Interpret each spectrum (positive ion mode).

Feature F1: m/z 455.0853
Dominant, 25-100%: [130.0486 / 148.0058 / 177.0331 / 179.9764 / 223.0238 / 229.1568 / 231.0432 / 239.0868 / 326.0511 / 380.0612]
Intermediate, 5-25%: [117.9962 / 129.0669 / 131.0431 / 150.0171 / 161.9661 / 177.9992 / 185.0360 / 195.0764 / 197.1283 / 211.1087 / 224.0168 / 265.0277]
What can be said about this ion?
Ranked ion formulas (unconfirmed): C17H19N4O9S+ 0.10. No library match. It comes off at 9.5 min.

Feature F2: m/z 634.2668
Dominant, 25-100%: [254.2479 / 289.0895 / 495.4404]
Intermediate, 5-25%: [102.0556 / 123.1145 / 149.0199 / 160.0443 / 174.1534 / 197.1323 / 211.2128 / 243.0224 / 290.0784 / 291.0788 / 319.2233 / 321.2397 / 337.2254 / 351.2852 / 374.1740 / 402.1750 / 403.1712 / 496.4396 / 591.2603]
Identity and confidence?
Small ions: 102.0556 C4H8NO2+. No confident formula. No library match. It comes off at 11.4 min.

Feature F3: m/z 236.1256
Dominant, 25-100%: [120.0788 / 121.0762]
Intermediate, 5-25%: [103.0540 [C8H7+] / 131.0462 / 139.0869 / 146.0632 / 220.0588]
Minor, 0-5%: [105.0769 / 109.0832 / 122.0812 / 136.0600 / 137.0926 / 147.0823 [C10H11O+ loss of C3H7NO2] / 148.1134 [C10H14N+ loss of C3H4O3] / 166.0860 [C9H12NO2+ loss of C4H6O] / 170.0747 / 182.0745 / 184.0994 / 195.0793 / 197.1106 / 206.0806 / 221.1054]
Best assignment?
Composition C13H18NO3+; not identified further. Likely class: Carboxylic acids and derivatives. This scan alone may not settle the call. Confidence 0.94. It comes off at 10.3 min.

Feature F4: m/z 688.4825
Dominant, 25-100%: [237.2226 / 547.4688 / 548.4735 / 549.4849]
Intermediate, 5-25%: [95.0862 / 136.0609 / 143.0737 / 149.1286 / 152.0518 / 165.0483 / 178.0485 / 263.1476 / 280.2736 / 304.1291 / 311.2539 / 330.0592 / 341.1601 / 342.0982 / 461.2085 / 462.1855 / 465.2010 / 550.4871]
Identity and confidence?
Small ions: 95.0862 C7H11+. Ranked ion formulas (unconfirmed): C37H72NO6P2+ 0.14. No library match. It comes off at 10.1 min.

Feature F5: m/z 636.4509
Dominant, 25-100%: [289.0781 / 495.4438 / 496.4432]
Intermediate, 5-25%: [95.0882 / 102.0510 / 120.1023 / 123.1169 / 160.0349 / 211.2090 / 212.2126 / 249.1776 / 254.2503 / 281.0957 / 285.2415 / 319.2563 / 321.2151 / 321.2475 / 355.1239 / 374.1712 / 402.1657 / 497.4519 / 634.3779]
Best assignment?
Small ions: 120.1023 C5H14NO2+. Ranked ion formulas (unconfirmed): C33H66NO8S+ 0.18. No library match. It comes off at 11.3 min.

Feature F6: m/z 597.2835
Dominant, 25-100%: [229.1543 [C11H21N2O3+] / 369.1438 [C15H21N4O7+]]
Intermediate, 5-25%: [101.0698 / 120.0821 [C8H10N+] / 129.1008 / 136.0603 / 167.0794 / 169.1332 [C9H17N2O+] / 173.0933 [C7H13N2O3+] / 181.0948 / 183.1483 [C10H19N2O+] / 209.0907 / 213.0923 / 230.1582 / 239.1062 / 240.0910 / 241.0820 / 258.1075 / 348.0681 / 373.1745 / 403.1624 / 594.3049]
What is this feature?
C26H41N6O10+; most likely C26H40N6O10 as [M+H]+. No structure assigned. This scan alone may not settle the call. Confidence 0.73. It comes off at 9.0 min.

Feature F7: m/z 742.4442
Dominant, 25-100%: [155.0813 [C7H11N2O2+] / 183.1485 [C10H19N2O+] / 211.1448 [C11H19N2O2+] / 215.1400 [C10H19N2O3+] / 231.1700 [C11H23N2O3+] / 284.1418 / 302.1477 / 324.2292 / 441.3072 / 442.3083 / 512.2854 / 625.3731 / 742.4539 [precursor]]
Intermediate, 5-25%: [127.0862 [C6H11N2O+] / 212.1443 / 285.1513 / 296.2343 / 348.0732 / 370.2150 / 399.1932 / 484.2944 / 598.3701]
Best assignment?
[M+H]+ of C38H59N7O8; a weak lead is CCC(C)C(NC(=O)C1CCCN1C(=O)C(Cc1ccccc1)NC(=O)C1CCCN1C(=O)CN)C(=O)NC(CC(C)C)C(=O)NC(C(=O)O)C(C)C or something close to it. Confidence 0.51. It comes off at 9.1 min.
Structure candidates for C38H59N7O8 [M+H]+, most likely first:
  CCC(C)C(NC(=O)C(NC(=O)C1CCCN1C(=O)C(Cc1ccccc1)NC(=O)C1CCCN1C(=O)CN)C(C)CC)C(=O)NC(C(=O)O)C(C)C (30%)
  CCC(C)C(NC(=O)C1CCCN1C(=O)C(Cc1ccccc1)NC(=O)C1CCCN1C(=O)CN)C(=O)NC(CC(C)C)C(=O)NC(C(=O)O)C(C)C (25%)
  not listed (45%)

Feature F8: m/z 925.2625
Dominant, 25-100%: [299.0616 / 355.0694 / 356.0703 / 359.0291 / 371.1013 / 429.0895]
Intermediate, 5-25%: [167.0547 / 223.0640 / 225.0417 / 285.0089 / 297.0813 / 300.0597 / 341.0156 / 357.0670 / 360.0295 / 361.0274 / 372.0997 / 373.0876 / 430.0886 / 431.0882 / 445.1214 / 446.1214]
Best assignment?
Likely siloxane background ion. Confidence 0.95. It comes off at 11.4 min.

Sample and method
Study organism: Colostethus panamansis
MS platform: maXis
Study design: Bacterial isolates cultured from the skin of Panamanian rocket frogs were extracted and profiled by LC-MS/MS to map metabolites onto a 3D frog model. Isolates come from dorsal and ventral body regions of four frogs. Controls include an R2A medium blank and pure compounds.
Run details: extract: ethyl acetate; medium: R2A broth; setting: ventral skin
Project: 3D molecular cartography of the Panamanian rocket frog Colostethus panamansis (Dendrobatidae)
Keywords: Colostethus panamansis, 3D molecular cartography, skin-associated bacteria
